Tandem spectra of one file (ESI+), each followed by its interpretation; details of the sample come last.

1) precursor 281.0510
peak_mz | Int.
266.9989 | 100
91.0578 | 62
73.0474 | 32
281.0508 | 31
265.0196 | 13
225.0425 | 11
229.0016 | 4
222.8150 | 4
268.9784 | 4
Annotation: Reads as siloxane background ion. (p = 0.95). tR 0.0 min.

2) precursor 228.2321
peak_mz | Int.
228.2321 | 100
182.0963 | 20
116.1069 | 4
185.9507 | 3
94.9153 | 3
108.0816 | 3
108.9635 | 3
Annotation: Tentative composition C14H30NO+. A better scan would help confirm this. tR 0.1 min.

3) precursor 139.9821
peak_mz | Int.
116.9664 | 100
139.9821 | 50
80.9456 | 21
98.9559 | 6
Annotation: Reads as inorganic or metal-containing ion. (p = 0.80). tR 0.1 min.

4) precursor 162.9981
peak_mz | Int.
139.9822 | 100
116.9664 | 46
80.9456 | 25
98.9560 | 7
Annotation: Reads as inorganic or metal-containing ion. (p = 0.80). tR 0.1 min.

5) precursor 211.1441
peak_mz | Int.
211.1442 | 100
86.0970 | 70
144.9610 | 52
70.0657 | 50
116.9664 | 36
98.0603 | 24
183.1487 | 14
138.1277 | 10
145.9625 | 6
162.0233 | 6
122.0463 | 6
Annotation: Likely Cyclo(proline-leucine), CC(C)CC1NC(=O)C2CCCN2C1=O or a close isomer (C11H18N2O2, [M+H]+). (p = 0.75). tR 0.2 min.
Annotated peaks: m/z 211.1442 C11H19N2O2+ (precursor) | m/z 183.1487 C10H19N2O+ | m/z 138.1277 C9H16N+ | m/z 98.0603 C5H8NO+ | m/z 86.0970 C5H12N+ | m/z 70.0657 C4H8N+
Chance of each structure for C11H18N2O2 [M+H]+: Cyclo(proline-leucine), CC(C)CC1NC(=O)C2CCCN2C1=O 0.40 | none of these 0.60

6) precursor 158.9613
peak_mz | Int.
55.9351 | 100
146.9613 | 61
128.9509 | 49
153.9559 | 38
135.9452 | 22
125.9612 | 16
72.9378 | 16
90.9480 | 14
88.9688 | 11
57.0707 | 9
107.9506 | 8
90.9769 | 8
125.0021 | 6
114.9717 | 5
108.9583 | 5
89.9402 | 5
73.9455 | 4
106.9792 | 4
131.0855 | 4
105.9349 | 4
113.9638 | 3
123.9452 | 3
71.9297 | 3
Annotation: Reads as inorganic or metal-containing ion. (p = 0.80). tR 0.2 min.

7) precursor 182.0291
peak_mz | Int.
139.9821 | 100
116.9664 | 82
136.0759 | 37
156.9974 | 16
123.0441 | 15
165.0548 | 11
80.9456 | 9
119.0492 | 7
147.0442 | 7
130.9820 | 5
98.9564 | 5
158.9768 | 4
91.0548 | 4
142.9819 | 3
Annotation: Reads as inorganic or metal-containing ion. A better scan would help confirm this. (p = 0.78). tR 0.2 min.

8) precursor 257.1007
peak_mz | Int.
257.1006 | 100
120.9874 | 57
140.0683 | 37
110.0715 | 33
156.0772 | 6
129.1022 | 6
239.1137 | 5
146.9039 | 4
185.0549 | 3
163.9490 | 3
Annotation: The ion is C11H14N4NaO2+. Class: Carboxylic acids and derivatives. Another ion of the same compound would help confirm this. (p = 0.98). tR 0.2 min.
Annotated peaks: m/z 257.1006 C11H14N4NaO2+ (precursor) | m/z 156.0772 C6H10N3O2+ | m/z 140.0683 C5H11NNaO2+ | m/z 110.0715 C5H8N3+

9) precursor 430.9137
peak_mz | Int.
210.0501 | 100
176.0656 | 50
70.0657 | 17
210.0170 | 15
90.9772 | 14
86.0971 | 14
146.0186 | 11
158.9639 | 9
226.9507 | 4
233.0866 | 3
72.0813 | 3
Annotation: Probably not a sample metabolite as such: salt cluster ion, C6H6O12Na7+. A better scan would help confirm this. (p = 0.83). tR 0.3 min.

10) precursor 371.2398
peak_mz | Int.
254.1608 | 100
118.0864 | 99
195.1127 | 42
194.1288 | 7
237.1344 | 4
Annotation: Low-mass fragments fit 118.0864 C5H12NO2+. tR 0.3 min.

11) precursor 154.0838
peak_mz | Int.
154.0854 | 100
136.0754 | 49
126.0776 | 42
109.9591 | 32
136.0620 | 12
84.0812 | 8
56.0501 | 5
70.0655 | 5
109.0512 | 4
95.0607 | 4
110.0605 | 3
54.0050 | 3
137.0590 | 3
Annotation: The ion is C6H13NNaO2+. Another ion of the same compound would help confirm this. tR 0.3 min.

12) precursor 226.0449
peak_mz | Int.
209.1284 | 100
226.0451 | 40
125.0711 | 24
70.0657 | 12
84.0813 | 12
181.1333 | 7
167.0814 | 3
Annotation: Unassigned. tR 0.3 min.

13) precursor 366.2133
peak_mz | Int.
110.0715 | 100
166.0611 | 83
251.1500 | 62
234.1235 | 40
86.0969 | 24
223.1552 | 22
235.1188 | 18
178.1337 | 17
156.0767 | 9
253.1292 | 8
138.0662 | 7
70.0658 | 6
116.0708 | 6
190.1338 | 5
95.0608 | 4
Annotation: Tentatively CC(C)CC(N)C(=O)NC(Cc1cnc[nH]1)C(=O)N1CCCC1C(=O)O or a related isomer (C17H27N5O4, [M+H]+). (p = 0.53). tR 0.3 min.
Annotated peaks: m/z 253.1292 C11H17N4O3+ | m/z 251.1500 C12H19N4O2+ | m/z 235.1188 C11H15N4O2+ | m/z 234.1235 C12H16N3O2+ | m/z 223.1552 C11H19N4O+ | m/z 190.1338 C11H16N3+ | m/z 178.1337 C10H16N3+ | m/z 166.0611 C7H8N3O2+ | m/z 156.0767 C6H10N3O2+ | m/z 138.0662 C6H8N3O+ | m/z 116.0708 C5H10NO2+ | m/z 110.0715 C5H8N3+ | m/z 86.0969 C5H12N+ | m/z 70.0658 C4H8N+
Chance of each structure for C17H27N5O4 [M+H]+: CC(C)CC(N)C(=O)NC(Cc1cnc[nH]1)C(=O)N1CCCC1C(=O)O 0.39 | CCC(C)C(N)C(=O)NC(Cc1cnc[nH]1)C(=O)N1CCCC1C(=O)O 0.17 | none of these 0.44

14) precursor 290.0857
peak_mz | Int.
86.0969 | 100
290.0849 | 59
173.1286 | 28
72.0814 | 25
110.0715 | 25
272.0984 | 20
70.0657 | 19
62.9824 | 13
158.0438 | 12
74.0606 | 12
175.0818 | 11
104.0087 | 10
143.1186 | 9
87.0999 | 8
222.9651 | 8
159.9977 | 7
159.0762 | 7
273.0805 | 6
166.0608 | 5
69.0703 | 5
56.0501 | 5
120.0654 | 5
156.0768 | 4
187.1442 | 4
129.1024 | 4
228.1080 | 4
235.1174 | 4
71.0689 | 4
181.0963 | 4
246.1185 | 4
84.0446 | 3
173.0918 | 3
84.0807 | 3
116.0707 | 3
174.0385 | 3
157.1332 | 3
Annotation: Tentative composition C10H13N5NaO4+. Another ion of the same compound would help confirm this. tR 0.3 min.

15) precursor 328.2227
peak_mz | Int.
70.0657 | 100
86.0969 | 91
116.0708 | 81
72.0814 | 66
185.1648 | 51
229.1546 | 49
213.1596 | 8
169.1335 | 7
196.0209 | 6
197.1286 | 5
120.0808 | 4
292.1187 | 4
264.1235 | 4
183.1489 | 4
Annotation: Tentatively Leu-Val-Pro, CC(C)CC(N)C(=O)NC(C(=O)N1CCCC1C(=O)O)C(C)C or a related isomer (C16H29N3O4, [M+H]+). Class: Carboxylic acids and derivatives. (p = 0.51). tR 0.3 min.
Annotated peaks: m/z 229.1546 C11H21N2O3+ | m/z 213.1596 C11H21N2O2+ | m/z 197.1286 C10H17N2O2+ | m/z 185.1648 C10H21N2O+ | m/z 169.1335 C9H17N2O+ | m/z 120.0808 C8H10N+ | m/z 116.0708 C5H10NO2+ | m/z 86.0969 C5H12N+ | m/z 72.0814 C4H10N+ | m/z 70.0657 C4H8N+
Chance of each structure for C16H29N3O4 [M+H]+: Ile-Val-Pro, CCC(C)C(N)C(=O)NC(C(=O)N1CCCC1C(=O)O)C(C)C 0.14 | Leu-Val-Pro, CC(C)CC(N)C(=O)NC(C(=O)N1CCCC1C(=O)O)C(C)C 0.06 | Val-Ile-Pro, CCC(C)C(NC(=O)C(N)C(C)C)C(=O)N1CCCC1C(=O)O 0.06 | none of these 0.74

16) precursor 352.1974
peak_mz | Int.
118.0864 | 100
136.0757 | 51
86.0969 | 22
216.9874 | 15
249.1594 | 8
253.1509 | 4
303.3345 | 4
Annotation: Low-mass fragments fit 136.0757 C8H10NO+, 118.0864 C5H12NO2+, 86.0969 C5H12N+. Ranked ion formulas (unconfirmed): C15H30NO8+ 0.09. tR 0.3 min.

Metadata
The study covers: Botrytis cinerea, Bacillus subtilis
Acquired on: Q Exactive HF
This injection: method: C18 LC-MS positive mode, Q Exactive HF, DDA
Title: Botrytis-Bacillus - Interaction
